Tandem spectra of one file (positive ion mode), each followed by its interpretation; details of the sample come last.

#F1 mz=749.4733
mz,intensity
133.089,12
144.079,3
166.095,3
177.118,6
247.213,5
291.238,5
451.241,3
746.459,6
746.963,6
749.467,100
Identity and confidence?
Unknown. RT 414 s.

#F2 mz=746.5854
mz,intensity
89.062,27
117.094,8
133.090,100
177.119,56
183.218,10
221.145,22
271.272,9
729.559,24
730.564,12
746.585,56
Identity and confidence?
Mass differences fit NH3 to 729.559. Small ions: 89.062 C4H9O2+. RT 439 s.

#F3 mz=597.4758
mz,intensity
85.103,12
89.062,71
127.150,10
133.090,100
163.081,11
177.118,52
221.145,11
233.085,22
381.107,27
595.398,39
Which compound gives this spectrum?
Small ions: 127.150 C9H19+. RT 437 s.

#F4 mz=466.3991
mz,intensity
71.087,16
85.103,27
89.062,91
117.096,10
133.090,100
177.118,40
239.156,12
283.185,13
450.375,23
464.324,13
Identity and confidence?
Small ions: 85.103 C6H13+, 71.087 C5H11+. RT 442 s.

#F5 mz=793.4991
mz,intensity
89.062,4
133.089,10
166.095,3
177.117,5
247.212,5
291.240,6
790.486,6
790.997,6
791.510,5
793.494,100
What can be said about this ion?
Unknown. RT 414 s.

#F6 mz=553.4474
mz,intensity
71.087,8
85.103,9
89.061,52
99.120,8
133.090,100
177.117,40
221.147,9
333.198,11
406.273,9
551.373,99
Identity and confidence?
Ion formula probably C28H61N2O8+. This ion alone may not settle the call. (p = 0.71). RT 437 s.
Peak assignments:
- 71.087 = C5H11+

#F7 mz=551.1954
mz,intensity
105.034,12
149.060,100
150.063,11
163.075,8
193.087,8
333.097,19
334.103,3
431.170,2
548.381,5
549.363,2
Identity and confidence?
Likely formula C30H30O10 ([M+H]+, ion C30H31O10+). A better scan would help confirm this. (p = 0.77). RT 403 s.
Possible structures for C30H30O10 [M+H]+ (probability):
- O=C(OCCOCCOC(=O)c1ccccc1C(=O)OCCOCCOC(=O)c1ccccc1)c1ccccc1 (in silico) 0.14
- other 0.86
Peak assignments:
- 105.034 = C7H5O+
- 149.060 = C9H9O2+
- 163.075 = C10H11O2+
- 193.087 = C11H13O3+
- 333.097 = C17H17O7+

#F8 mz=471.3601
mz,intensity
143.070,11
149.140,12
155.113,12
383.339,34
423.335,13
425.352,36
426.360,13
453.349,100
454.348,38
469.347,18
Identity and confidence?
Ion formula probably C29H47N2O3+. A better scan would help confirm this. (p = 0.87). RT 471 s.
Peak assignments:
- 143.070 = C7H11O3+
- 423.335 = C28H43N2O+ (loss of CH4O2)
- 425.352 = C28H45N2O+ (loss of CH2O2)
- 453.349 = C29H45N2O2+ (loss of H2O)

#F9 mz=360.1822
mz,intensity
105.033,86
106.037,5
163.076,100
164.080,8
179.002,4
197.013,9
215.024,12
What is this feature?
Tentatively Di(propylene glycol) dibenzoate, CC(COCC(C)OC(=O)c1ccccc1)OC(=O)c1ccccc1 (C20H22O5, [M+NH4]+). Likely class: Benzene and substituted derivatives. (p = 0.62). RT 404 s.
Possible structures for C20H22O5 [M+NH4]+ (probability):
- Di(propylene glycol) dibenzoate, CC(COCC(C)OC(=O)c1ccccc1)OC(=O)c1ccccc1 0.62
- 2-(2-benzoyloxypropoxy)propyl benzoate, CC(COC(=O)c1ccccc1)OCC(C)OC(=O)c1ccccc1 0.14
- 2-(1-benzoyloxypropan-2-yloxy)propyl benzoate, CC(COC(=O)c1ccccc1)OC(C)COC(=O)c1ccccc1 0.06
- 3-(3-benzoyloxypropoxy)propyl benzoate, O=C(OCCCOCCCOC(=O)c1ccccc1)c1ccccc1 0.04
- other 0.14
Peak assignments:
- 105.033 = C7H5O+
- 163.076 = C10H11O2+

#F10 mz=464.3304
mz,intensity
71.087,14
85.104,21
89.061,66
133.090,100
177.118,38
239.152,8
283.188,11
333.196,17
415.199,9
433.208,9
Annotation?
Small ions: 89.061 C4H9O2+, 71.087 C5H11+. RT 440 s.

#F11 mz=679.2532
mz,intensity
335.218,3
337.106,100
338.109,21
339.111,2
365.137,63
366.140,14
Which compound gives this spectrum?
Likely formula C19H20O5 ([2M+Na]+, ion C38H40NaO10+). This ion alone may not settle the call. (p = 0.71). RT 394 s.

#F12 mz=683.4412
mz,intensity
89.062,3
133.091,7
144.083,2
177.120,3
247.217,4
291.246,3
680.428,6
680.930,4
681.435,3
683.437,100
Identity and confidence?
Ion formula probably C35H64NaO11+. A better scan would help confirm this. RT 419 s.

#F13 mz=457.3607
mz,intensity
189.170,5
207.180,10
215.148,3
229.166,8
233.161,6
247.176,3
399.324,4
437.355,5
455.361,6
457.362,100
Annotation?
Mass differences fit HF to 437.355. RT 455 s.

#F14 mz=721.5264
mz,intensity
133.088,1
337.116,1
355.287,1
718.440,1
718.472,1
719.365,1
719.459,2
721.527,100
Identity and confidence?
Ion formula probably C40H74NaO9+. This ion alone may not settle the call. RT 467 s.

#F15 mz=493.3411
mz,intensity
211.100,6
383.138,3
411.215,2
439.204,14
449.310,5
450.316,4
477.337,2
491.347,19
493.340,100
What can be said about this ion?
Ion formula probably C29H46N2NaO3+. This ion alone may not settle the call. RT 481 s.

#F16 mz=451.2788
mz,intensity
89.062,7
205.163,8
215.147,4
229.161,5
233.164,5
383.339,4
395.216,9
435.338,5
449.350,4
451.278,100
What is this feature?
Ion formula probably C27H40NaO4+. This ion alone may not settle the call. RT 471 s.

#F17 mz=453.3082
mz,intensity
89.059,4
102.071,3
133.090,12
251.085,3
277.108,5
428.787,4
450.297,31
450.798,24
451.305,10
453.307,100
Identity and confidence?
Ion formula probably C22H45O9+. This spectrum alone may not be enough to confirm it. RT 432 s.

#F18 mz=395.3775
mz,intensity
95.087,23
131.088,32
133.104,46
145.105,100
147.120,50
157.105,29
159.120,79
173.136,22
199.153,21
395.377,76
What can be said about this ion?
Small ions: 95.087 C7H11+. RT 472 s.

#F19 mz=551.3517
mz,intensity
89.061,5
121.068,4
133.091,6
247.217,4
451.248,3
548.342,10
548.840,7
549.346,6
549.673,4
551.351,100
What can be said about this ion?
Ion formula probably C29H52NaO8+. This ion alone may not settle the call. RT 423 s.

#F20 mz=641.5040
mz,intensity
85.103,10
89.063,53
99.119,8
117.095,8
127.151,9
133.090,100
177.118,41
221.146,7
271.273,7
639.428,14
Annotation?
Small ions: 99.119 C7H15+, 85.103 C6H13+. RT 439 s.

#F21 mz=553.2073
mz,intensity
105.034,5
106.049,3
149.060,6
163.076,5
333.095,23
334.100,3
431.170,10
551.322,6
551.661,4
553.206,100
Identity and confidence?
Ion formula probably C28H34NaO10+. A better scan would help confirm this. (p = 0.73). RT 410 s.
Peak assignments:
- 105.034 = C7H5O+
- 149.060 = C9H9O2+
- 163.076 = C10H11O2+
- 553.206 = C28H34NaO10+ precursor

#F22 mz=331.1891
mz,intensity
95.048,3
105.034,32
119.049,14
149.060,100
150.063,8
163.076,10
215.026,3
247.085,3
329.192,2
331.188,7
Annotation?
Tentatively 2-(2-heptoxyethoxy)ethyl benzoate, CCCCCCCOCCOCCOC(=O)c1ccccc1 (C18H28O4, [M+Na]+). (p = 0.58). RT 384 s.
Possible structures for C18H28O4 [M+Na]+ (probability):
- 2-(2-heptoxyethoxy)ethyl benzoate, CCCCCCCOCCOCCOC(=O)c1ccccc1 0.58
- other 0.42
Peak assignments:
- 105.034 = C7H5O+
- 149.060 = C9H9O2+
- 163.076 = C10H11O2+
- 331.188 = C18H28NaO4+ precursor

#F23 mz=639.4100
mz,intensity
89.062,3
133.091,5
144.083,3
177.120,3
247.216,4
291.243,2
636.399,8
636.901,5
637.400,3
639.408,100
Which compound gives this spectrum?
Ion formula probably C33H60NaO10+. A better scan would help confirm this. RT 420 s.

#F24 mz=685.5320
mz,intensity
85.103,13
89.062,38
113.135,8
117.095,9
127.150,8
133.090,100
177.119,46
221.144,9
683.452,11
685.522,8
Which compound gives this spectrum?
Small ions: 89.062 C4H9O2+, 85.103 C6H13+. RT 439 s.

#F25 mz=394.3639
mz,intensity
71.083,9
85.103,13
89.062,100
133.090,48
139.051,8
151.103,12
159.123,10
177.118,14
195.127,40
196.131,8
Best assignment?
Small ions: 89.062 C4H9O2+, 85.103 C6H13+. RT 458 s.

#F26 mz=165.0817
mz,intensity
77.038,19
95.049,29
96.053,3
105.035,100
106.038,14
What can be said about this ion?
Ion formula probably C10H11O2+. What was isolated is the M+2 isotope of that ion. (p = 0.55). RT 409 s.

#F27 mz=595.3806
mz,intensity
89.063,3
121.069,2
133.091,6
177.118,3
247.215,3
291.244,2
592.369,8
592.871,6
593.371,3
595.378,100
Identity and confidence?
Ion formula probably C31H56NaO9+. A better scan would help confirm this. RT 422 s.

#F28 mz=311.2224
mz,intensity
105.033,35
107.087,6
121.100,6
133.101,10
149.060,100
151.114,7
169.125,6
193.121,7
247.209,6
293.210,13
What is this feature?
Likely formula C18H30O4 ([M+H]+, ion C18H31O4+). (p = 0.87). RT 382 s.
Peak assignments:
- 105.033 = C7H5O+
- 107.087 = C8H11+
- 121.100 = C9H13+
- 133.101 = C10H13+
- 149.060 = C9H9O2+
- 151.114 = C10H15O+
- 193.121 = C12H17O2+
- 247.209 = C17H27O+ (loss of CH2O2 + H2O)
- 293.210 = C18H29O3+ (loss of H2O)

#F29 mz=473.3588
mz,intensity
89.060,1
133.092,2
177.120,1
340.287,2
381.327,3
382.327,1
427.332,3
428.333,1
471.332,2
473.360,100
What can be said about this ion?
Ion formula probably C30H49O4+. A better scan would help confirm this. RT 427 s.

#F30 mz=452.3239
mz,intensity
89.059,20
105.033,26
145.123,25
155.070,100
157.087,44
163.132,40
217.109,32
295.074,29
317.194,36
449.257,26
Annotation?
Tentatively Bis[2-(2-butoxyethoxy)ethyl] hexandioate, CCCCOCCOCCOC(=O)CCCCC(=O)OCCOCCOCCCC (C22H42O8, [M+NH4]+). (p = 0.65). RT 399 s.
Possible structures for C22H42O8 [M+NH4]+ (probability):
- Bis[2-(2-butoxyethoxy)ethyl] hexandioate, CCCCOCCOCCOC(=O)CCCCC(=O)OCCOCCOCCCC 0.65
- bis[2-[2-(2-methylpropoxy)ethoxy]ethyl] hexanedioate, CC(C)COCCOCCOC(=O)CCCCC(=O)OCCOCCOCC(C)C 0.05
- other 0.30
Peak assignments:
- 89.059 = C4H9O2+
- 105.033 = C7H5O+
- 145.123 = C8H17O2+
- 155.070 = C8H11O3+
- 157.087 = C8H13O3+
- 163.132 = C8H19O3+
- 217.109 = C10H17O5+

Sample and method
Organism: Homo sapiens
Acquired on: maXis
Study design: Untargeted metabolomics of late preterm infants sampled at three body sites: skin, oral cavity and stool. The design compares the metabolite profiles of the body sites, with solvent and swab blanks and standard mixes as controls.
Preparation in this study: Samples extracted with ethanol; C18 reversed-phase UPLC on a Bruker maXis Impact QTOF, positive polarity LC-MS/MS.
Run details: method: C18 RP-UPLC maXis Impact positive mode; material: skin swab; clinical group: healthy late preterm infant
